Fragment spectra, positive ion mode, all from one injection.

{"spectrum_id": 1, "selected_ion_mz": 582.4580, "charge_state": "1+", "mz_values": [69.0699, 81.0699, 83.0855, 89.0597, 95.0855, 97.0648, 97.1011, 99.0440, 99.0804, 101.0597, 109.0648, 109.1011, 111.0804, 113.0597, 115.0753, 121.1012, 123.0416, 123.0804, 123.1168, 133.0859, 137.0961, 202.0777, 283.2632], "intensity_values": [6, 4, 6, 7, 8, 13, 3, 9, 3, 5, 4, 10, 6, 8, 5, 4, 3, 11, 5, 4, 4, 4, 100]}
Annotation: Ranked ion formulas (unconfirmed): C30H64NO9+ (100% of fragment height). The first would be C30H60O9 as [M+NH4]+. Under C30H64NO9+: assigned ions: 283.2632 C18H35O2+, 133.0859 C6H13O3+, 123.1168 C9H15+, 115.0753 C6H11O2+, 113.0597 C6H9O2+, 111.0804 C7H11O+, 109.1011 C8H13+, 109.0648 C7H9O+, 101.0597 C5H9O2+, 99.0440 C5H7O2+, 97.0648 C6H9O+, 95.0855 C7H11+, 89.0597 C4H9O2+, 83.0855 C6H11+, 81.0699 C6H9+, 69.0699 C5H9+. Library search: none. Eluted at 11.5 min.

{"spectrum_id": 2, "selected_ion_mz": 387.1990, "charge_state": "1+", "mz_values": [64.0158, 69.0699, 80.0233, 95.0855, 97.0647, 99.0441, 101.0597, 107.0855, 109.0647, 109.1011, 111.0803, 113.0596, 121.1012, 123.0416, 123.0804, 123.1168, 125.0208, 137.0573, 138.0651, 179.1039, 181.0835, 183.0627, 195.0992, 197.0784, 202.0777, 255.1203, 271.1153, 387.1992], "intensity_values": [4, 4, 6, 5, 9, 4, 4, 3, 5, 6, 4, 4, 3, 27, 6, 4, 4, 7, 7, 3, 12, 31, 12, 14, 20, 54, 4, 100], "ion": ["", "C5H9+", "", "C7H11+", "C6H9O+", "C5H7O2+", "C5H9O2+", "C8H11+", "C7H9O+", "C8H13+", "C7H11O+", "C6H9O2+", "", "C5H8NaO2+", "", "C9H15+", "C4H6NaO3+", "C6H10NaO2+", "", "C9H16NaO2+", "C8H14NaO3+", "C7H12NaO4+", "C9H16NaO3+", "C8H14NaO4+", "", "C11H20NaO5+", "C11H20NaO6+", "precursor"]}
Annotation: Ion C17H32NaO8+, likely [M+Na]+ of C17H32O8; structure open. Estimated probability 0.78. Eluted at 12.0 min.

{"spectrum_id": 3, "selected_ion_mz": 354.3368, "charge_state": "1+", "mz_values": [55.0542, 57.0699, 67.0542, 69.0699, 70.0732, 71.0855, 81.0699, 82.0732, 83.0855, 84.0889, 85.1012, 95.0855, 96.0888, 97.1011, 98.1045, 107.0855, 109.1011, 110.1045, 111.1168, 112.1201, 121.1011, 123.1168, 133.1012, 202.0777, 302.2924, 320.3030, 337.3296, 338.3135], "intensity_values": [31, 52, 27, 94, 26, 44, 65, 20, 100, 29, 18, 72, 24, 90, 40, 17, 54, 22, 47, 22, 23, 26, 16, 46, 24, 58, 19, 16], "ion": ["C4H7+", "C4H9+", "C5H7+", "C5H9+", "", "C5H11+", "C6H9+", "", "C6H11+", "", "C6H13+", "C7H11+", "", "C7H13+", "", "C8H11+", "C8H13+", "", "C8H15+", "", "", "C9H15+", "C10H13+", "", "", "", "", ""]}
Annotation: Tentative composition C22H44NO2+. Estimated probability 0.87. Eluted at 11.3 min.

{"spectrum_id": 4, "selected_ion_mz": 470.2596, "charge_state": "1+", "mz_values": [55.0542, 57.0335, 59.0492, 67.0542, 69.0699, 71.0491, 81.0699, 83.0855, 85.0648, 89.0597, 95.0855, 97.0647, 99.0440, 99.0804, 101.0597, 109.0648, 109.1011, 111.0804, 113.0596, 121.1011, 123.0416, 123.0804, 123.1168, 131.0703, 137.0961, 202.0777, 227.2007, 270.2791], "intensity_values": [24, 27, 34, 21, 40, 30, 25, 26, 25, 27, 53, 100, 81, 22, 37, 25, 41, 30, 65, 28, 27, 52, 25, 21, 21, 77, 30, 27], "ion": ["C4H7+", "C3H5O+", "C3H7O+", "C5H7+", "C5H9+", "C4H7O+", "C6H9+", "C6H11+", "C5H9O+", "C4H9O2+", "C7H11+", "C6H9O+", "C5H7O2+", "C6H11O+", "C5H9O2+", "C7H9O+", "C8H13+", "C7H11O+", "C6H9O2+", "", "", "", "C9H15+", "C6H11O3+", "C9H13O+", "", "C14H27O2+", "C17H36NO+"]}
Annotation: Tentative composition C20H40NO11+. Estimated probability 0.87. Eluted at 11.8 min.

{"spectrum_id": 5, "selected_ion_mz": 696.5261, "charge_state": "1+", "mz_values": [81.0699, 83.0855, 89.0597, 93.0698, 95.0855, 97.0647, 97.1011, 99.0440, 99.0803, 101.0596, 107.0854, 109.0647, 109.1011, 111.0804, 113.0596, 115.0753, 121.1011, 123.0416, 123.0804, 123.1168, 131.0702, 133.0859, 135.1168, 137.0960, 201.1121, 202.0777, 309.2788, 311.2945], "intensity_values": [8, 8, 12, 4, 15, 17, 5, 13, 5, 7, 5, 5, 14, 7, 9, 5, 8, 6, 14, 9, 3, 9, 4, 5, 4, 10, 100, 26], "ion": ["C6H9+", "C6H11+", "C4H9O2+", "", "C7H11+", "C6H9O+", "C7H13+", "C5H7O2+", "C6H11O+", "C5H9O2+", "C8H11+", "C7H9O+", "C8H13+", "C7H11O+", "C6H9O2+", "C6H11O2+", "", "", "", "C9H15+", "", "C6H13O3+", "", "C9H13O+", "C10H17O4+", "", "C20H37O2+", "C20H39O2+"]}
Annotation: Tentatively CCCCCCCCC=CCCCCCCCC(=O)OCCOCCOCCOCCOCCOCCOCCOCCOCCO or a related isomer (C36H70O11, [M+NH4]+). Estimated probability 0.50. Eluted at 11.5 min.
Ranked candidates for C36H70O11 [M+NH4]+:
CCCCCCCCC=CCCCCCCCC(=O)OCCOCCOCCOCCOCCOCCOCCOCCOCCO (35%)
not listed (65%)

{"spectrum_id": 6, "selected_ion_mz": 494.2960, "charge_state": "1+", "mz_values": [55.0543, 59.0492, 67.0542, 69.0699, 71.0491, 73.0648, 81.0699, 83.0491, 83.0855, 85.0648, 95.0491, 95.0855, 97.0647, 99.0440, 99.0804, 101.0596, 107.0855, 109.0647, 109.1011, 111.0804, 113.0596, 115.0753, 121.1012, 123.0416, 123.0804, 123.1167, 125.0597, 202.0777], "intensity_values": [16, 21, 17, 31, 19, 18, 20, 15, 20, 20, 15, 42, 100, 77, 25, 43, 16, 29, 33, 38, 48, 24, 18, 26, 67, 19, 17, 59], "ion": ["C4H7+", "C3H7O+", "C5H7+", "C5H9+", "C4H7O+", "C4H9O+", "C6H9+", "C5H7O+", "C6H11+", "C5H9O+", "C6H7O+", "C7H11+", "C6H9O+", "C5H7O2+", "C6H11O+", "C5H9O2+", "C8H11+", "C7H9O+", "C8H13+", "C7H11O+", "C6H9O2+", "C6H11O2+", "", "", "", "C9H15+", "C7H9O2+", ""]}
Annotation: Ion C23H44NO10+, likely [M+NH4]+ of C23H40O10; structure open. Estimated probability 0.82. Eluted at 12.5 min.

{"spectrum_id": 7, "selected_ion_mz": 376.3188, "charge_state": "1+", "mz_values": [55.0543, 69.0699, 81.0699, 83.0855, 85.0648, 95.0855, 97.0648, 99.0440, 99.0804, 101.0597, 107.0854, 109.0647, 109.1011, 111.0440, 111.0804, 113.0597, 115.0753, 121.1011, 123.0804, 123.1168, 125.0597, 125.0960, 127.0754, 137.0960, 157.0859, 169.0859, 202.0777, 376.3186], "intensity_values": [5, 8, 7, 7, 8, 15, 39, 35, 13, 16, 7, 12, 15, 10, 14, 27, 15, 8, 20, 9, 6, 6, 7, 10, 8, 8, 20, 100], "ion": ["C4H7+", "C5H9+", "C6H9+", "C6H11+", "C5H9O+", "C7H11+", "C6H9O+", "C5H7O2+", "C6H11O+", "C5H9O2+", "C8H11+", "C7H9O+", "C8H13+", "C6H7O2+", "C7H11O+", "C6H9O2+", "C6H11O2+", "", "", "C9H15+", "C7H9O2+", "C8H13O+", "C7H11O2+", "C9H13O+", "", "", "", "precursor"]}
Annotation: Tentative composition C22H43NNaO2+. This ion alone may not settle the call. Estimated probability 0.84. Eluted at 11.3 min.

{"spectrum_id": 8, "selected_ion_mz": 652.4999, "charge_state": "1+", "mz_values": [69.0699, 81.0699, 83.0855, 89.0597, 95.0855, 97.0647, 97.1011, 99.0440, 99.0804, 101.0596, 107.0854, 109.0647, 109.1011, 111.0804, 113.0597, 115.0753, 121.1011, 123.0416, 123.0804, 123.1168, 133.0859, 137.0960, 201.1121, 202.0777, 309.2788, 310.2822], "intensity_values": [6, 5, 6, 10, 9, 14, 4, 11, 3, 5, 4, 4, 8, 4, 6, 4, 5, 4, 10, 6, 7, 4, 4, 8, 100, 3], "ion": ["C5H9+", "C6H9+", "C6H11+", "", "C7H11+", "C6H9O+", "", "C5H7O2+", "", "C5H9O2+", "", "", "C8H13+", "C7H11O+", "C6H9O2+", "C6H11O2+", "", "", "", "C9H15+", "", "", "C10H17O4+", "", "C20H37O2+", ""]}
Annotation: Tentative composition C34H70NO10+. This spectrum alone may not be enough to confirm it. Estimated probability 0.66. Eluted at 11.5 min.
Ranked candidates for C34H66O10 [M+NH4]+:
CCCCCCCCC=CCCCCCCCC(=O)OCCOCCOCCOCCOCCOCCOCCOCCO (36%)
not listed (64%)

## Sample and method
Source given for the study: environmental samples
Method: laboratory 19
Material: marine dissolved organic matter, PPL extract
Extract: PPL solid-phase extraction
Data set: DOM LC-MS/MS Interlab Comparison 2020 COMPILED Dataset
